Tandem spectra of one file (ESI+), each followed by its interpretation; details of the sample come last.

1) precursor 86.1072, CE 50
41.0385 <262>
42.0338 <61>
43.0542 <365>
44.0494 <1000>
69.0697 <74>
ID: Fragments with one fitting formula: 43.0542 C3H7+. No confident formula. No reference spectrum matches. The spectrum may be mixed. RT 304 s.

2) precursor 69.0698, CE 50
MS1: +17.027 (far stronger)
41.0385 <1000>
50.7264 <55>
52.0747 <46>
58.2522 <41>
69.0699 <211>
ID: The ion is C5H9+. This scan alone may not settle the call. RT 304 s.
Fragment ions: 41.0385 C3H5+ loss of C2H4; 69.0699 C5H9+ precursor

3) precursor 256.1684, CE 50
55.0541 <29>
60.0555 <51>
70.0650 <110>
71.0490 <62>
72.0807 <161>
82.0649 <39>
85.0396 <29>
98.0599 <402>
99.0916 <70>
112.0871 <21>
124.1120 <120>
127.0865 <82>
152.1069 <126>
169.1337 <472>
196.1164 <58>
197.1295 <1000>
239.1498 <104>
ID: Fragments with one fitting formula: 152.1069 C9H14NO+, 124.1120 C8H14N+, 98.0599 C5H8NO+, 72.0807 C4H10N+, 71.0490 C4H7O+, 70.0650 C4H8N+. No confident formula. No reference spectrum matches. The spectrum may be mixed. RT 304 s.

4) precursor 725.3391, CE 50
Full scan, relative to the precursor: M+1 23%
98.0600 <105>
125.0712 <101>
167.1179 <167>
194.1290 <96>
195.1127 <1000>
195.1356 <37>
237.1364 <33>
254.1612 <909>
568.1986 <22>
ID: Fragments with one fitting formula: 167.1179 C9H15N2O+, 125.0712 C6H9N2O+, 98.0600 C5H8NO+. Formula candidates: C29H55N6O11P2+, score 0.38; C25H53N6O18+, score 0.08. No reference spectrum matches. RT 305 s.

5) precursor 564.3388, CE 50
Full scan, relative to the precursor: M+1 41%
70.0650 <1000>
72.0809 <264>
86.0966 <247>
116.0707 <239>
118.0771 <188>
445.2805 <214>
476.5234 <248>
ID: Fragments with one fitting formula: 116.0707 C5H10NO2+, 86.0966 C5H12N+, 72.0809 C4H10N+, 70.0650 C4H8N+. Possible markers: 86.0966 (leucine or isoleucine immonium), 70.0650 (proline immonium). Formula candidates: C27H50NO11+, score 0.09. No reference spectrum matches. RT 305 s.

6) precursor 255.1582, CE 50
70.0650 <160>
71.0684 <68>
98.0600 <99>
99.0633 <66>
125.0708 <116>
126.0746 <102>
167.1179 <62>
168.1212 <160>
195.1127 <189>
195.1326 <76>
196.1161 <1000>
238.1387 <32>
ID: Fragments with one fitting formula: 70.0650 C4H8N+. Possible markers: 70.0650 (proline immonium). No confident formula. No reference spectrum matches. The spectrum may be mixed. RT 305 s.

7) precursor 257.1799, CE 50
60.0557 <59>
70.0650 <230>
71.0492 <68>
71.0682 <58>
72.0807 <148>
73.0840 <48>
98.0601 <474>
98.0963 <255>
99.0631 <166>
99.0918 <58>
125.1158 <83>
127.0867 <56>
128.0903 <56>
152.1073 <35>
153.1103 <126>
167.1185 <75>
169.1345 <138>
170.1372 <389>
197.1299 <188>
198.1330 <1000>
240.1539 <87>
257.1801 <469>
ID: Tentative composition C11H22N5O2+. The selected precursor is its M+1 isotope peak. RT 305 s.

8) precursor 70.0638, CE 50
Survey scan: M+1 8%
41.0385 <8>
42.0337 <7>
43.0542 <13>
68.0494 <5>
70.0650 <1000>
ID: Tentative composition C4H8N+. RT 305 s.
Fragment ions: 41.0385 C3H5+ loss of CH3N; 42.0337 C2H4N+ loss of C2H4; 43.0542 C3H7+ loss of HCN; 70.0650 C4H8N+ precursor

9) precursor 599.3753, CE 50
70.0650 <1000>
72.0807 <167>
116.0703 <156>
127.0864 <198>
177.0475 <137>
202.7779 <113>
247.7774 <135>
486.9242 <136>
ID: Tentative composition C28H51N6O8+. RT 306 s.
Fragment ions: 70.0650 C4H8N+; 72.0807 C4H10N+; 116.0703 C5H10NO2+; 127.0864 C6H11N2O+

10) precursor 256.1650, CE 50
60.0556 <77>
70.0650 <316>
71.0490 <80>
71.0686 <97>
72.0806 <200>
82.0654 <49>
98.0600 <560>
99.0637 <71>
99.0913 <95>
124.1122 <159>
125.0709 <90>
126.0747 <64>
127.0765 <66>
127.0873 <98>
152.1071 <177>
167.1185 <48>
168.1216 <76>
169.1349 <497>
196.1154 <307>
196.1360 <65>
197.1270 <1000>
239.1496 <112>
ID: Fragments with one fitting formula: 152.1071 C9H14NO+, 125.0709 C6H9N2O+, 124.1122 C8H14N+, 99.0913 C5H11N2+, 98.0600 C5H8NO+, 72.0806 C4H10N+, 71.0490 C4H7O+, 70.0650 C4H8N+. Possible markers: 70.0650 (proline immonium). No confident formula. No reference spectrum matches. The spectrum may be mixed. RT 306 s.

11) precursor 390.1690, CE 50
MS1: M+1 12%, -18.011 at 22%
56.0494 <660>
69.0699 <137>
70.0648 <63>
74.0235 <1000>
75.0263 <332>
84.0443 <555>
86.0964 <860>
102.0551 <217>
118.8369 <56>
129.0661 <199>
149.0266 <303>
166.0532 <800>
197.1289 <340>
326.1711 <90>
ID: Ion C16H28N3O6S+, likely [M+H]+ of C16H27N3O6S; structure open. Likely class: Polypeptides. RT 307 s.
Fragment ions: 56.0494 C3H6N+; 69.0699 C5H9+; 70.0648 C4H8N+; 74.0235 C2H4NO2+; 84.0443 C4H6NO+; 86.0964 C5H12N+; 102.0551 C4H8NO2+; 129.0661 C5H9N2O2+; 149.0266 C5H9O3S+; 166.0532 C5H12NO3S+; 197.1289 C10H17N2O2+ loss of C6H11NO4S; 326.1711 C15H24N3O5+ loss of CH4OS
Possible structures for C16H27N3O6S [M+H]+ (probability): CCC(C)C(NC(=O)C1CCC(=O)N1)C(=O)NC(CCS(C)=O)C(=O)O (in silico) 11%; CC(C)CC(NC(=O)C1CCC(=O)N1)C(=O)NC(CCS(C)=O)C(=O)O (in silico) 3%; other 86%

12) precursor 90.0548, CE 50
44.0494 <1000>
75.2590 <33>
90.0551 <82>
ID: The ion is C3H8NO2+. This scan alone may not settle the call. RT 307 s.
Fragment ions: 44.0494 C2H6N+ loss of CH2O2; 90.0551 C3H8NO2+ precursor
Possible structures for C3H7NO2 [M+H]+ (probability): Alanine, CC(N)C(=O)O 23%; Sarcosine, CNCC(=O)O 3%; beta-Alanine, NCCC(=O)O 3%; other 71%

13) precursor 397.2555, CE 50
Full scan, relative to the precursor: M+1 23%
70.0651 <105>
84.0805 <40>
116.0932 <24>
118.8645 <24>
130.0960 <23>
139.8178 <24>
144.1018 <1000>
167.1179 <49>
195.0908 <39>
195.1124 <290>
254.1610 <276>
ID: Tentative composition C18H33N6O4+. RT 308 s.
Fragment ions: 70.0651 C4H8N+; 84.0805 C5H10N+; 144.1018 C7H14NO2+; 167.1179 C9H15N2O+; 195.1124 C10H15N2O2+; 254.1610 C11H20N5O2+ loss of C7H13NO2

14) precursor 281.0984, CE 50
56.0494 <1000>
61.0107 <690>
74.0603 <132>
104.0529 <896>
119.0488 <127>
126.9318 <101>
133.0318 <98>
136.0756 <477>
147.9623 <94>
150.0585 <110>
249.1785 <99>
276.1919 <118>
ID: [M+H]+ of C10H20N2O3S2; probably H-met-met-oh, CSCCC(N)C(=O)NC(CCSC)C(=O)O or a near isomer. Likely class: Carboxylic acids and derivatives. RT 308 s.
Fragment ions: 56.0494 C3H6N+; 61.0107 C2H5S+; 74.0603 C3H8NO+; 104.0529 C4H10NS+ loss of C6H11NO3S; 119.0488 C8H7O+ loss of C2H14N2O2S2; 133.0318 C5H9O2S+ loss of C5H12N2OS; 136.0756 C8H10NO+ loss of C2H11NO2S2; 150.0585 C5H12NO2S+ loss of C5H9NOS
Possible structures for C10H20N2O3S2 [M+H]+ (probability): H-met-met-oh, CSCCC(N)C(=O)NC(CCSC)C(=O)O 73%; other 27%

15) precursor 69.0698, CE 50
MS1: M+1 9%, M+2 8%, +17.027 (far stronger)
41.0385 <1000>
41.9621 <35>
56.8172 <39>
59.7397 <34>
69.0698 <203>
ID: The ion is C5H9+. This scan alone may not settle the call. RT 309 s.
Fragment ions: 41.0385 C3H5+ loss of C2H4; 69.0698 C5H9+ precursor

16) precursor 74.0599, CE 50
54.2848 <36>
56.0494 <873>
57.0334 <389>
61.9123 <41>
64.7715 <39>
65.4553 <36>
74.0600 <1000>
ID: Ion C3H8NO+, likely [M+H]+ of C3H7NO; structure open. RT 309 s.
Fragment ions: 56.0494 C3H6N+ loss of H2O; 57.0334 C3H5O+ loss of NH3; 74.0600 C3H8NO+ precursor
Possible structures for C3H7NO [M+H]+ (probability): 2-aminoprop-2-en-1-ol, C=C(N)CO 28%; Propanamide, CCC(N)=O 13%; Aminoacetone, CC(=O)CN 9%; N-Methylacetamide, CNC(C)=O 8%; other 42%

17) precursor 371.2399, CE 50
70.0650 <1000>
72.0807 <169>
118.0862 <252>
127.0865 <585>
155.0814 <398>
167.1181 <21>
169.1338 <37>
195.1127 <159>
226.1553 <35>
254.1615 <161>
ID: Formula candidates: C16H31N6O4+, score 0.59. If right, neutral C16H30N6O4, [M+H]+. Under C16H31N6O4+: peaks explained: 254.1615 C11H20N5O2+, 195.1127 C10H15N2O2+, 155.0814 C7H11N2O2+, 127.0865 C6H11N2O+, 118.0862 C5H12NO2+, 72.0807 C4H10N+, 70.0650 C4H8N+. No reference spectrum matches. The spectrum may be mixed. RT 310 s.

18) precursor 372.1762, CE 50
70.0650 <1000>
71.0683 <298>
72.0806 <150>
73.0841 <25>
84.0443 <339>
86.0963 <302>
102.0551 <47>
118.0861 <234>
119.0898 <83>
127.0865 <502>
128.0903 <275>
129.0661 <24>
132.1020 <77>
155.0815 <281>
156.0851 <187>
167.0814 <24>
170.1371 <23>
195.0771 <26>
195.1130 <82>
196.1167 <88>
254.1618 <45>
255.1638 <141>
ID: Tentative composition C16H26N3O7+. The spectrum may be mixed. RT 310 s.
Fragment ions: 70.0650 C4H8N+; 72.0806 C4H10N+; 84.0443 C4H6NO+; 86.0963 C5H12N+; 102.0551 C4H8NO2+; 118.0861 C5H12NO2+; 127.0865 C6H11N2O+; 132.1020 C6H14NO2+; 155.0815 C7H11N2O2+; 195.1130 C10H15N2O2+ loss of C6H11NO5

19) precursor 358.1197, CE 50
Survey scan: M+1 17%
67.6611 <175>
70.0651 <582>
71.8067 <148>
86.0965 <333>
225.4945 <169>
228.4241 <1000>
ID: The ion is C13H25KN3O4S+. This ion alone may not settle the call. Much of the strong signal is not assigned to this ion. RT 310 s.

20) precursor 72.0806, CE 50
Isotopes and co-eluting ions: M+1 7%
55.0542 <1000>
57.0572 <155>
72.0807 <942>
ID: The ion is C4H10N+. RT 311 s.
Fragment ions: 55.0542 C4H7+ loss of NH3; 72.0807 C4H10N+ precursor

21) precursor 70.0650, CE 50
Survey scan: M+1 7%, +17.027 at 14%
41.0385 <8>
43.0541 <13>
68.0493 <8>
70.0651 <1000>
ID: The ion is C4H8N+. RT 311 s.
Fragment ions: 41.0385 C3H5+ loss of CH3N; 43.0541 C3H7+ loss of HCN; 70.0651 C4H8N+ precursor

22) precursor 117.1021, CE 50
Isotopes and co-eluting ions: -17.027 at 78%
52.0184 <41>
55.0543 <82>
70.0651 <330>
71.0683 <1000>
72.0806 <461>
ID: The ion is C5H13N2O+. Much of the strong signal is not assigned to this ion. RT 311 s.

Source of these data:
Organism: Escherichia coli
MS platform: Thermo Orbitrap Exploris 240
Strain: clinical isolate
Time: 4 h
Dose: 4x MIC
Material: culture supernatant
Study: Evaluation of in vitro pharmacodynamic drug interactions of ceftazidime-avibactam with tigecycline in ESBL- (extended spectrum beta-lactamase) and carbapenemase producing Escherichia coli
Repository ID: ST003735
